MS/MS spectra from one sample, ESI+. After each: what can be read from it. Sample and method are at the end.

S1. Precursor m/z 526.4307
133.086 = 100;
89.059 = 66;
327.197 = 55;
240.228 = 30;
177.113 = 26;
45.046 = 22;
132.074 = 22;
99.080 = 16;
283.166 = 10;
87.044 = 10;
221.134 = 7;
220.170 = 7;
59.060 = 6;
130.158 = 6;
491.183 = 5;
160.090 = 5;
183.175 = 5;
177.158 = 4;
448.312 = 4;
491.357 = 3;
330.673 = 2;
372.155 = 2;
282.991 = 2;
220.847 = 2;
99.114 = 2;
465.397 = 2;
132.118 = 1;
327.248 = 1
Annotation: Small ions: 130.158 C8H20N+, 89.059 C4H9O2+, 87.044 C4H7O2+, 59.060 C2H7N2+. Commonly read as 89.059 (polyethylene glycol unit), though other structures fit. Formula: undetermined. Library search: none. Eluted at 111.2 min.

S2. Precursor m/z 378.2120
43.018 = 100 C2H3O+;
123.113 = 39;
145.050 = 38 C6H9O4+;
73.065 = 33 C4H9O+;
89.056 = 24;
97.062 = 23;
225.198 = 22;
361.321 = 22;
139.076 = 19;
57.070 = 19 C4H9+;
195.099 = 18;
57.033 = 17 C3H5O+;
99.036 = 12;
113.058 = 8;
228.235 = 7;
125.126 = 7;
69.068 = 7;
58.074 = 7;
244.954 = 6;
43.040 = 6;
133.085 = 4 C6H13O3+;
358.062 = 4;
361.115 = 3;
145.081 = 3;
195.128 = 2
Annotation: Ion formula probably C17H32NO8+. The call may need more than this one scan. Eluted at 108.5 min.
Ranked candidates for C17H28O8 [M+NH4]+: C(OCC(COCC1CO1)(COCC1CO1)COCC1CO1)C1CO1, p=0.17; other, p=0.83

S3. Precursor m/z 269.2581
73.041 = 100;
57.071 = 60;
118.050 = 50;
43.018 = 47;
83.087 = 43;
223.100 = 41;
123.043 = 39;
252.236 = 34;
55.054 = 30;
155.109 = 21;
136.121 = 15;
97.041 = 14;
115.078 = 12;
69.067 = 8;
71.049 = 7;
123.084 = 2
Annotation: Likely formula C16H32N2O ([M+H]+, ion C16H33N2O+). Eluted at 107.5 min.

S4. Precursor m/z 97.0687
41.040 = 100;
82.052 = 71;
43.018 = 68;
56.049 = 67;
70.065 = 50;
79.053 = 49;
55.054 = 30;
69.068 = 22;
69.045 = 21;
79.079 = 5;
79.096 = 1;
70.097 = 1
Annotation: Formula: undetermined. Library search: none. Eluted at 108.9 min.

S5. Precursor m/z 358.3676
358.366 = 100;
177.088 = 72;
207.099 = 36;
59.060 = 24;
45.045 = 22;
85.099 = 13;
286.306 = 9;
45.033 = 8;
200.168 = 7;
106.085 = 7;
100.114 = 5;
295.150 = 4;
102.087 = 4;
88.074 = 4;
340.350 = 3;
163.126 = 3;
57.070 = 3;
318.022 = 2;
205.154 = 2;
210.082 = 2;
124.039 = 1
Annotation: Small ions: 106.085 C4H12NO2+, 59.060 C2H7N2+, 45.033 C2H5O+. Formula: undetermined. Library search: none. Eluted at 110.5 min.

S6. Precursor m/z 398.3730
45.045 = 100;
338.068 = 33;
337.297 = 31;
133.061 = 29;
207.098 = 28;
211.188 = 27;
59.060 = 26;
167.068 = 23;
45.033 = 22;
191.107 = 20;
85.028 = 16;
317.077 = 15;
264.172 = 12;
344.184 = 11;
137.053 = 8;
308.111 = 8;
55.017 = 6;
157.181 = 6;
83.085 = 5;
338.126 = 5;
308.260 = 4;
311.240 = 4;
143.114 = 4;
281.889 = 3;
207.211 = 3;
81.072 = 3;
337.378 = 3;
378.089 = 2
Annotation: Small ions: 83.085 C6H11+, 59.060 C2H7N2+, 55.017 C3H3O+, 45.033 C2H5O+. Formula: undetermined. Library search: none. Eluted at 111.3 min.

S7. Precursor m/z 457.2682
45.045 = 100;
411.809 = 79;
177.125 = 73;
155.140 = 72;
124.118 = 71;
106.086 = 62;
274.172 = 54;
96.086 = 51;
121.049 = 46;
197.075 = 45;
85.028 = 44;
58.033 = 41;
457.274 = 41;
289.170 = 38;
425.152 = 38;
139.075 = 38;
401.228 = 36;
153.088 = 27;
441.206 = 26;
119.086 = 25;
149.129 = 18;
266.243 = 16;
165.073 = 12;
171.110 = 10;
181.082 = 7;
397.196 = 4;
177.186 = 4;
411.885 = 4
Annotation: Small ions: 119.086 C9H11+, 106.086 C4H12NO2+, 85.028 C4H5O2+. Formula: undetermined. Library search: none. Eluted at 107.7 min.

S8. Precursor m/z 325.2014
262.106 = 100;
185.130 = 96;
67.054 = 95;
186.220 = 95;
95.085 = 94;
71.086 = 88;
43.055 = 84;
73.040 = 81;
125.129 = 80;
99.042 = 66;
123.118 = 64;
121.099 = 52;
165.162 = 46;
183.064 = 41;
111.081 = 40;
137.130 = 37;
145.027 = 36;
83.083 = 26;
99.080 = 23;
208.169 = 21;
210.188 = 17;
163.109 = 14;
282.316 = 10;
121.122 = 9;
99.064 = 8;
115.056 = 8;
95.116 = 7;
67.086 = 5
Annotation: Small ions: 123.118 C9H15+, 111.081 C7H11O+, 95.085 C7H11+, 73.040 C2H5N2O+, 71.086 C5H11+, 67.054 C5H7+, 43.055 C3H7+. Formula: undetermined. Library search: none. Eluted at 108.8 min.

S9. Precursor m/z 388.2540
89.060 = 100 C4H9O2+ from *CCOCCO;
133.085 = 75 C6H13O3+ from *CCOCCOCCO;
45.034 = 62 C2H5O+;
92.078 = 18;
57.070 = 17 C4H9+;
100.112 = 15;
207.139 = 14 C13H19O2+;
90.062 = 14;
191.183 = 12;
179.107 = 9 C11H15O2+;
177.086 = 9;
207.106 = 8;
335.213 = 8;
371.220 = 8;
95.085 = 8 C7H11+;
177.108 = 7;
203.106 = 6 C13H15O2+;
115.054 = 6 C9H7+;
360.287 = 5;
99.042 = 5;
83.085 = 5 C6H11+;
159.083 = 5;
310.151 = 4;
173.123 = 4;
370.041 = 4;
125.101 = 3;
356.196 = 3;
89.104 = 3
Annotation: [M+NH4]+ of C16H34O9, probably Octaethylene glycol, OCCOCCOCCOCCOCCOCCOCCOCCO. Likely class: Organooxygen compounds. Eluted at 107.7 min.
Ranked candidates for C16H34O9 [M+NH4]+: Octaethylene glycol, OCCOCCOCCOCCOCCOCCOCCOCCO, p=0.82; other, p=0.18

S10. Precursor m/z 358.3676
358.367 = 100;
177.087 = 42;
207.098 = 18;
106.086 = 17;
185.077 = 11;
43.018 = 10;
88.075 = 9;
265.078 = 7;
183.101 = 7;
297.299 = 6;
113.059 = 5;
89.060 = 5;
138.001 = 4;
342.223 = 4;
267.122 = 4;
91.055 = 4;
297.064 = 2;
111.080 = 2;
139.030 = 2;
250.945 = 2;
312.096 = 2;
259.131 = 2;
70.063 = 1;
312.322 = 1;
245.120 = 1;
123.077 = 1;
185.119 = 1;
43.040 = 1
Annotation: Small ions: 106.086 C4H12NO2+, 91.055 C7H7+, 89.060 C4H9O2+, 88.075 C4H10NO+, 43.018 C2H3O+. Formula: undetermined. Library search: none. Eluted at 108.8 min.

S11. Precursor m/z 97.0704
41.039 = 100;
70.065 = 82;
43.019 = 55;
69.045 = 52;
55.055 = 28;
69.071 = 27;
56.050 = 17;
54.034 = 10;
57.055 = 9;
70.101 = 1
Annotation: Formula: undetermined. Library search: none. Eluted at 109.3 min.

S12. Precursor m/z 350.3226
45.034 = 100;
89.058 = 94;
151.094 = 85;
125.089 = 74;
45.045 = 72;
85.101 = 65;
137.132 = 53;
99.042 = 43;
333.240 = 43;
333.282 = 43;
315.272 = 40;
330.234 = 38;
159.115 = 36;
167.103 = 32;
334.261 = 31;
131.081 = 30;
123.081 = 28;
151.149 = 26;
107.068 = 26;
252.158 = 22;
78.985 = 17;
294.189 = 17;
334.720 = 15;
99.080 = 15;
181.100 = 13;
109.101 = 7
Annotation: Small ions: 137.132 C10H17+, 131.081 C5H11N2O2+, 123.081 C8H11O+, 109.101 C8H13+, 85.101 C6H13+, 45.034 C2H5O+. Formula: undetermined. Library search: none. Eluted at 109.3 min.

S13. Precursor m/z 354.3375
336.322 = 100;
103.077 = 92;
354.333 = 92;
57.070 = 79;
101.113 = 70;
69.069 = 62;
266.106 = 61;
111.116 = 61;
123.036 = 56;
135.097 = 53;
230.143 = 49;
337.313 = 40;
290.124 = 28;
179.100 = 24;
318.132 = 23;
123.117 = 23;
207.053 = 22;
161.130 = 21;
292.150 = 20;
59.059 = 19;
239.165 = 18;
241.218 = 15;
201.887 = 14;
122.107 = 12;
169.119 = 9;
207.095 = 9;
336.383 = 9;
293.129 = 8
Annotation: Ion formula C22H44NO2+; adduct and structure open. Eluted at 111.0 min.

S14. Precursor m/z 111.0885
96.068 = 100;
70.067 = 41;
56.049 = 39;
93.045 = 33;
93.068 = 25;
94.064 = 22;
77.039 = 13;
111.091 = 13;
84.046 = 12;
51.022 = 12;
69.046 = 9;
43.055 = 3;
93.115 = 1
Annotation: Formula: undetermined. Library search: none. Eluted at 109.6 min.

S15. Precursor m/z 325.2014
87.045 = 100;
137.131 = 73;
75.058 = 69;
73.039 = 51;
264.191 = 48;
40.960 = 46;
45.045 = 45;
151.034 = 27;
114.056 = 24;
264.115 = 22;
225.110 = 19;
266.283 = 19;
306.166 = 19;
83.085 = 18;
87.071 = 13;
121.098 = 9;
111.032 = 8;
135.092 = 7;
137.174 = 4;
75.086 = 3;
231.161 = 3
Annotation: Small ions: 114.056 C5H8NO2+, 83.085 C6H11+, 73.039 C2H5N2O+. Formula: undetermined. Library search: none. Eluted at 110.0 min.

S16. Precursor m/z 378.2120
57.033 = 100 C3H5O+;
43.018 = 58 C2H3O+;
86.071 = 41;
107.068 = 34;
73.064 = 33 C4H9O+;
97.062 = 32;
84.058 = 27;
147.082 = 23;
127.034 = 21;
81.070 = 21 C6H9+;
336.888 = 15;
55.054 = 15 C4H7+;
338.163 = 12;
113.059 = 12 C6H9O2+;
123.077 = 10;
222.152 = 9;
61.028 = 9 C2H5O2+;
59.050 = 7 C3H7O+;
40.960 = 7;
282.824 = 6;
164.012 = 6;
252.909 = 5;
362.294 = 5;
290.178 = 5;
101.056 = 4;
57.067 = 4;
86.108 = 2;
73.092 = 1
Annotation: Ion formula probably C17H32NO8+. The call may need more than this one scan. Eluted at 109.0 min.
Ranked candidates for C17H28O8 [M+NH4]+: C(OCC(COCC1CO1)(COCC1CO1)COCC1CO1)C1CO1, p=0.17; other, p=0.83

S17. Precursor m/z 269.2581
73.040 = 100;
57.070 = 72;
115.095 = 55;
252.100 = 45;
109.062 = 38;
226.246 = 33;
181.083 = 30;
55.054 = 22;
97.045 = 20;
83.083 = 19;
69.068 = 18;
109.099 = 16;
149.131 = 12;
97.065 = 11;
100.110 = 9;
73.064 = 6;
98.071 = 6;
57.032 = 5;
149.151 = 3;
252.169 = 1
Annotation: Likely formula C16H32N2O ([M+H]+, ion C16H33N2O+). Some main peaks are unassigned, so the spectrum may be mixed. Eluted at 108.9 min.

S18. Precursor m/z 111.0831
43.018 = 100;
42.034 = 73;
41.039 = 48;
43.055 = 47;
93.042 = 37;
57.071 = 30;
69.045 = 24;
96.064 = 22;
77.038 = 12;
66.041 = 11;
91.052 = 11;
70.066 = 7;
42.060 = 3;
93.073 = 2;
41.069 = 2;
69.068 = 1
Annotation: Small ions: 41.039 C3H5+. Formula: undetermined. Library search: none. Eluted at 107.8 min.

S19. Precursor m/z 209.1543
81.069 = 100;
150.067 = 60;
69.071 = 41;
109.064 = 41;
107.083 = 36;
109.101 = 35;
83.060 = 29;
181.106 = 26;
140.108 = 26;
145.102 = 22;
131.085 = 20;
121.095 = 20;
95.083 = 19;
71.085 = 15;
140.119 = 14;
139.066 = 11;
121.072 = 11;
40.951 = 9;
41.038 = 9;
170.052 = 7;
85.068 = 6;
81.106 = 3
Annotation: Ion formula C13H21O2+; adduct and structure open. Eluted at 108.5 min.

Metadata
Species: Homo sapiens
MS platform: 6545 Q-TOF LC/MS
Study design: The study tests how chromatographic conditions affect compound identification in untargeted metabolomics of human samples. HILIC and reversed-phase LC were compared while varying injection volume, sample dilution, gradient length and iterative acquisition.
Dose: 10 uL injection
Project: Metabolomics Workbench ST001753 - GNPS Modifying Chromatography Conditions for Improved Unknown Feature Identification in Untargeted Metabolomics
